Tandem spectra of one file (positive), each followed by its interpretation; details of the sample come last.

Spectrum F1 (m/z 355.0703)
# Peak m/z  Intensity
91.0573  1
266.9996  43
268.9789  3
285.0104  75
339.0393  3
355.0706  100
Reads as siloxane background ion. Retention time: 1048 s.

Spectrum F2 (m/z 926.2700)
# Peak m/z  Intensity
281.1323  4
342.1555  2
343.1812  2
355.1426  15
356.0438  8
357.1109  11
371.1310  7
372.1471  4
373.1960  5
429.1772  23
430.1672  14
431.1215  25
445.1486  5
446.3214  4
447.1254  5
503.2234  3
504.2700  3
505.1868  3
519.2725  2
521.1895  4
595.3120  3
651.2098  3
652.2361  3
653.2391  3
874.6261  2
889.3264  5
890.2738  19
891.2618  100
Reads as siloxane background ion. This scan alone may not settle the call. Retention time: 1054 s.

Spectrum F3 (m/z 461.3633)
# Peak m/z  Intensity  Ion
149.0237  100  C8H5O3+
167.0345  3
255.1198  2
C29H49O4+; most likely C29H48O4 as [M+H]+. No structure assigned. Class: Benzene and substituted derivatives. Retention time: 1058 s.
Possible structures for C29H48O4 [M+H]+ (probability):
1-O-decyl 2-O-undecyl benzene-1,2-dicarboxylate, CCCCCCCCCCCOC(=O)c1ccccc1C(=O)OCCCCCCCCCC 0.23
2-henicosoxycarbonylbenzoic acid, CCCCCCCCCCCCCCCCCCCCCOC(=O)c1ccccc1C(=O)O 0.11
other 0.66

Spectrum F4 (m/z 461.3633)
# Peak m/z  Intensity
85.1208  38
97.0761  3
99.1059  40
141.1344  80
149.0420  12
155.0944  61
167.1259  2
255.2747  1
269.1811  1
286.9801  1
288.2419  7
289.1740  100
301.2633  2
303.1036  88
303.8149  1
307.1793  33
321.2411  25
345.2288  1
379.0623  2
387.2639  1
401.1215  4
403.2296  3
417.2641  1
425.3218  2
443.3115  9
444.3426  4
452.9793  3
Ion formula C29H49O4+; adduct and structure open. This scan alone may not settle the call. Much of the strong signal is not assigned to this ion. Retention time: 1059 s.

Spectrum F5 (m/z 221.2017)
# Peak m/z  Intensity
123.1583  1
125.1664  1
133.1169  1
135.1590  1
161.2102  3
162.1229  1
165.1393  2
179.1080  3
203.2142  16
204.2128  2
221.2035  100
Neutral losses: C4H8 to 165.1393. Small ions: 165.1393 C10H17N2+. No confident formula. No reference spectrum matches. Retention time: 1060 s.

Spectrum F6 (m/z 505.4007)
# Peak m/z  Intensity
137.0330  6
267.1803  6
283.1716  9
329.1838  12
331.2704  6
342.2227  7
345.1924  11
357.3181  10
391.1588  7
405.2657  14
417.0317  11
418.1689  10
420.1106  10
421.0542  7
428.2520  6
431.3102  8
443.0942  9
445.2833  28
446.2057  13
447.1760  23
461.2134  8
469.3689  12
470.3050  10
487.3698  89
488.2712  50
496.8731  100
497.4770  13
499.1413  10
Ion formula probably C30H53N2O4+. This scan alone may not settle the call. Retention time: 1061 s.

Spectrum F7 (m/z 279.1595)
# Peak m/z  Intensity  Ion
135.0816  2
139.1118  2
149.0237  100  C8H5O3+
279.1575  12  C16H23O4+ precursor
C16H23O4+; most likely C16H22O4 as [M+H]+. No structure assigned. Class: Benzene and substituted derivatives. Retention time: 1062 s.
Possible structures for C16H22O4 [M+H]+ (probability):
Dibutyl phthalate, CCCCOC(=O)c1ccccc1C(=O)OCCCC 0.26
Diisobutyl phthalate, CC(C)COC(=O)c1ccccc1C(=O)OCC(C)C 0.06
Octyl hydrogen phthalate, CCCCCCCCOC(=O)c1ccccc1C(=O)O 0.05
other 0.63

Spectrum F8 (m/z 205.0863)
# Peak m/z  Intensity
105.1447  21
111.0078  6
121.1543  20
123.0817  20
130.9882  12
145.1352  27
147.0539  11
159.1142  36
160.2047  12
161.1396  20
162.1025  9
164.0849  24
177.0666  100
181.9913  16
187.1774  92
Ion formula probably C12H13O3+. This scan alone may not settle the call. Much of the strong signal is not assigned to this ion. Retention time: 1064 s.

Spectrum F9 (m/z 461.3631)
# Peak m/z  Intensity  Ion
110.8554  1
149.0236  100  C8H5O3+
167.0336  3
255.1196  2
261.1508  1
C29H49O4+; most likely C29H48O4 as [M+H]+. No structure assigned. Class: Benzene and substituted derivatives. Retention time: 1067 s.
Possible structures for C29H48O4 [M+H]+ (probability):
1-O-decyl 2-O-undecyl benzene-1,2-dicarboxylate, CCCCCCCCCCCOC(=O)c1ccccc1C(=O)OCCCCCCCCCC 0.23
2-henicosoxycarbonylbenzoic acid, CCCCCCCCCCCCCCCCCCCCCOC(=O)c1ccccc1C(=O)O 0.11
other 0.66

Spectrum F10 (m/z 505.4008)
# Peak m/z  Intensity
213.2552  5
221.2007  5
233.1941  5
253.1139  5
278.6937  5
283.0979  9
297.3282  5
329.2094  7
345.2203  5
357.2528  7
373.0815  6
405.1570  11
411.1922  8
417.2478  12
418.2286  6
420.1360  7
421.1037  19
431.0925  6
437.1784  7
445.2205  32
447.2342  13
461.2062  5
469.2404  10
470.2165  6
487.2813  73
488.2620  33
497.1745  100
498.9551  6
Ion formula probably C30H53N2O4+. This scan alone may not settle the call. Much of the strong signal is not assigned to this ion. Retention time: 1070 s.

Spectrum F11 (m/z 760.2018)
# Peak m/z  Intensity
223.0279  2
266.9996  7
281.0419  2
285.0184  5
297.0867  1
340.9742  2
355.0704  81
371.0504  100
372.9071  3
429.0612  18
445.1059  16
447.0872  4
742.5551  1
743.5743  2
Reads as siloxane background ion. This scan alone may not settle the call. Retention time: 1072 s.

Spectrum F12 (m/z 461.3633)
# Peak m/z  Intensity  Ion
99.1169  1
149.0236  100  C8H5O3+
167.0343  3
181.0834  2
197.0799  1
209.2001  1
255.1197  2
C29H49O4+; most likely C29H48O4 as [M+H]+. No structure assigned. Class: Benzene and substituted derivatives. Retention time: 1075 s.
Possible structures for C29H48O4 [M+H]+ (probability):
1-O-decyl 2-O-undecyl benzene-1,2-dicarboxylate, CCCCCCCCCCCOC(=O)c1ccccc1C(=O)OCCCCCCCCCC 0.23
2-henicosoxycarbonylbenzoic acid, CCCCCCCCCCCCCCCCCCCCCOC(=O)c1ccccc1C(=O)O 0.11
other 0.66

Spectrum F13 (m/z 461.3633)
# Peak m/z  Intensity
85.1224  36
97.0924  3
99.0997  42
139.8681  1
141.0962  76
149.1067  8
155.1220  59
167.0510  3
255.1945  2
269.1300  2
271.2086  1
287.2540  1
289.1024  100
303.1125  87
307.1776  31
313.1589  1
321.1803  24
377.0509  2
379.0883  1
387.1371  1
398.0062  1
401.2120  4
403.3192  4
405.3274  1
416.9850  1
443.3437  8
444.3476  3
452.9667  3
Ion formula probably C29H49O4+. This scan alone may not settle the call. Much of the strong signal is not assigned to this ion. Retention time: 1076 s.

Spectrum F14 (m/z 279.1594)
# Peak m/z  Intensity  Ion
149.0237  100  C8H5O3+
194.9785  1
205.7979  1
221.1166  3
243.2141  2
261.1467  3
279.1576  14  C16H23O4+ precursor
C16H23O4+; most likely C16H22O4 as [M+H]+. No structure assigned. Class: Benzene and substituted derivatives. Retention time: 1079 s.
Possible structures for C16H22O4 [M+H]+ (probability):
Diisobutyl phthalate, CC(C)COC(=O)c1ccccc1C(=O)OCC(C)C 0.26
Dibutyl phthalate, CCCCOC(=O)c1ccccc1C(=O)OCCCC 0.07
Octyl hydrogen phthalate, CCCCCCCCOC(=O)c1ccccc1C(=O)O 0.05
other 0.62

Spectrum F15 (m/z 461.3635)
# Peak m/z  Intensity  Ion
149.0237  100  C8H5O3+
167.0341  2
255.1213  2
329.1577  1
C29H49O4+; most likely C29H48O4 as [M+H]+. No structure assigned. Class: Benzene and substituted derivatives. Retention time: 1088 s.
Possible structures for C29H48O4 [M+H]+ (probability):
1-O-decyl 2-O-undecyl benzene-1,2-dicarboxylate, CCCCCCCCCCCOC(=O)c1ccccc1C(=O)OCCCCCCCCCC 0.23
2-henicosoxycarbonylbenzoic acid, CCCCCCCCCCCCCCCCCCCCCOC(=O)c1ccccc1C(=O)O 0.11
other 0.66

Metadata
Mass spectrometer: LTQ Velos ETD
This injection: method: lipidomics LC-MS/MS positive mode; run type: blank
Study: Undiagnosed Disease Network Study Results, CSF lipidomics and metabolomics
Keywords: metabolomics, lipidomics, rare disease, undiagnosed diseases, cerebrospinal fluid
